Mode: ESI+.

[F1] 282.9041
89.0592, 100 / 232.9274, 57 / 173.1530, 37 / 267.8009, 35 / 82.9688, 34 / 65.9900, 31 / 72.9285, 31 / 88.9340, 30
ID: Reads as inorganic or metal-containing ion. This scan alone may not settle the call. Retention time: 14.6 min. Collision energy 35.

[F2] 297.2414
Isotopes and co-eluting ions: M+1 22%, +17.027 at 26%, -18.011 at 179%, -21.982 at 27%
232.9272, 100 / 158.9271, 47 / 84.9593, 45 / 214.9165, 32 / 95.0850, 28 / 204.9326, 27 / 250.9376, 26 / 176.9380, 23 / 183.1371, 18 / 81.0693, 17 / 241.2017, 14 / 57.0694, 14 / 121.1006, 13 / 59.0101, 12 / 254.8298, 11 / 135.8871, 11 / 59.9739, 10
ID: Reads as inorganic or metal-containing ion. Retention time: 14.4 min. Collision energy 35.

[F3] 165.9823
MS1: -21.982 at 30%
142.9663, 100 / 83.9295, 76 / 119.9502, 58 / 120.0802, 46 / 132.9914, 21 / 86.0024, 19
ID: Reads as inorganic or metal-containing ion. Retention time: 14.5 min. Collision energy 35.

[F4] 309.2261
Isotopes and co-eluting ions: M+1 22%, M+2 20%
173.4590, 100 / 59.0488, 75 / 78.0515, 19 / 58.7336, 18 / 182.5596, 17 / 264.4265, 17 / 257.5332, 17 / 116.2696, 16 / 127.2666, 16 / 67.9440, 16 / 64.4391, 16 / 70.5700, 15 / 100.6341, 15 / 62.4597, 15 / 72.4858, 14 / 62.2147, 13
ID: [M+H]+ of C15H32O6; best candidate, uncertain: PPG (5), CC(O)COC(C)COC(C)COC(C)COC(C)CO. Much of the strong signal is not assigned to this ion. Retention time: 14.5 min. Collision energy 35.

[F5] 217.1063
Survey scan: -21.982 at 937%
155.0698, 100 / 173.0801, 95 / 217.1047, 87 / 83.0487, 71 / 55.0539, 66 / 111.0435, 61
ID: Tentative composition C10H17O5+. Retention time: 14.6 min. Collision energy 35.
Annotated peaks: m/z 217.1047 precursor | m/z 173.0801 C8H13O4+ loss of C2H4O | m/z 155.0698 C8H11O3+ loss of C2H6O2 | m/z 111.0435 C6H7O2+ | m/z 83.0487 C5H7O+ | m/z 55.0539 C4H7+
Candidates for C10H16O5 [M+H]+, with the chance of each: Lactone G (AA-DEG), O=C1CCCCC(=O)OCCOCCO1 0.30 | something else 0.70

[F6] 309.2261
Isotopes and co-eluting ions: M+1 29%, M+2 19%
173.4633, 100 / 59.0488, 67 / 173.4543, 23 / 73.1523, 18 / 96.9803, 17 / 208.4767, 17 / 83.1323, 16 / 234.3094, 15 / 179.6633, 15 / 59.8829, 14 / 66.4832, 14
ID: Ion formula C15H33O6+; adduct and structure open. This scan alone may not settle the call. Much of the strong signal is not assigned to this ion. Retention time: 14.6 min. Collision energy 35.

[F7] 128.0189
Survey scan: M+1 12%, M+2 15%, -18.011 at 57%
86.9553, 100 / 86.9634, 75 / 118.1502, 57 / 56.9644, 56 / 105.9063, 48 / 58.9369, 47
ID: Reads as inorganic or metal-containing ion. Retention time: 14.7 min. Collision energy 35.

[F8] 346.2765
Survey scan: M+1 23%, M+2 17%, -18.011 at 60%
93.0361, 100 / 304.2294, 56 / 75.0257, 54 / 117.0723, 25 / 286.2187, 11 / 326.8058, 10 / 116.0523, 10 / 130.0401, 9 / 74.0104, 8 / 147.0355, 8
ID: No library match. Ranked ion formulas (unconfirmed): C19H40NO2S+ 0.40. Neutral losses: C3H6 to 304.2294. Retention time: 14.7 min. Collision energy 35.

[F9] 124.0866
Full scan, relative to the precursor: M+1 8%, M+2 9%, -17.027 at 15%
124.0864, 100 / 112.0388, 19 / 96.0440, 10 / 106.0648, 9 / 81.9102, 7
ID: Tentative composition C6H10N3+. This scan alone may not settle the call. Retention time: 14.7 min. Collision energy 35.

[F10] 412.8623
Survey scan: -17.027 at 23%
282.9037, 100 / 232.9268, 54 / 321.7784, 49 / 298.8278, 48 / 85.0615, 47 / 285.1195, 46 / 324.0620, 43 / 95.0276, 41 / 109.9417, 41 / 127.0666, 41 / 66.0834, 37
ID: Reads as inorganic or metal-containing ion. This scan alone may not settle the call. Retention time: 14.6 min. Collision energy 35.

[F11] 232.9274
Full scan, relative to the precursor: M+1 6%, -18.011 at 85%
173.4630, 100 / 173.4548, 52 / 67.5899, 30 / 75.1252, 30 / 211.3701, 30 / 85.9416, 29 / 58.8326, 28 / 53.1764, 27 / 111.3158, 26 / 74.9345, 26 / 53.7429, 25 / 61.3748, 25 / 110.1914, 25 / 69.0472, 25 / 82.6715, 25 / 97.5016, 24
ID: Tentative composition C5H3ClNaO5S+. Another ion of the same compound would help confirm this. Much of the strong signal is not assigned to this ion. Retention time: 14.5 min. Collision energy 35.

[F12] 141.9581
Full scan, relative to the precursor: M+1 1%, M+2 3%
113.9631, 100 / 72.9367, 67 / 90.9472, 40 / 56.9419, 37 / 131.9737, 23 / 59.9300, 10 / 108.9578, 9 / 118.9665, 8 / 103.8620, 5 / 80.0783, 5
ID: Reads as inorganic or metal-containing ion. Retention time: 14.6 min. Collision energy 35.

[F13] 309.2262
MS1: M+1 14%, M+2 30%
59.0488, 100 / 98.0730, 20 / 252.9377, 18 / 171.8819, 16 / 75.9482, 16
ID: [M+H]+ of C15H32O6; best candidate, uncertain: PPG (5), CC(O)COC(C)COC(C)COC(C)COC(C)CO. Retention time: 14.5 min. Collision energy 35.
Annotated peaks: m/z 59.0488 C3H7O+
Candidates for C15H32O6 [M+H]+, with the chance of each: PPG (5), CC(O)COC(C)COC(C)COC(C)COC(C)CO 0.51 | something else 0.49

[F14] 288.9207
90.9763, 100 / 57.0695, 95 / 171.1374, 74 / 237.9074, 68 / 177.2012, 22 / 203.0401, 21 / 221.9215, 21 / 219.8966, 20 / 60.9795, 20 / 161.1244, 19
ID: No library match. Formula: undetermined. Retention time: 14.6 min. Collision energy 35.

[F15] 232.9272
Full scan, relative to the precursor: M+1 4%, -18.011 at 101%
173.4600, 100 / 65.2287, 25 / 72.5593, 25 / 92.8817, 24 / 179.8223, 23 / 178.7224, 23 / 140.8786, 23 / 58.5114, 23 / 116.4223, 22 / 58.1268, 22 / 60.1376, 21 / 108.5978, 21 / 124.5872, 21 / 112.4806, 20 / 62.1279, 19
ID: Tentative composition C5H3ClNaO5S+. Another ion of the same compound would help confirm this. Much of the strong signal is not assigned to this ion. Retention time: 14.5 min. Collision energy 35.

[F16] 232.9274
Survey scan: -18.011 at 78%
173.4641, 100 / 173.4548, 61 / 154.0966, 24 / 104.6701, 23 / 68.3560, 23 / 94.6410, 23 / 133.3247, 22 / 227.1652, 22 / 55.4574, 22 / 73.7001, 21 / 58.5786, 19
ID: Tentative composition C5H3ClNaO5S+. Another ion of the same compound would help confirm this. Much of the strong signal is not assigned to this ion. Retention time: 14.6 min. Collision energy 35.

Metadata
Organism: Homo sapiens
MS platform: Obitrap ID-X Tribrid
Material: tibial bone
Clinical group: deceased body donor
Method: HILIC, positive ESI, metabolomics
Time: 872 days post-mortem
Decomposition stage: Skeletonised
Data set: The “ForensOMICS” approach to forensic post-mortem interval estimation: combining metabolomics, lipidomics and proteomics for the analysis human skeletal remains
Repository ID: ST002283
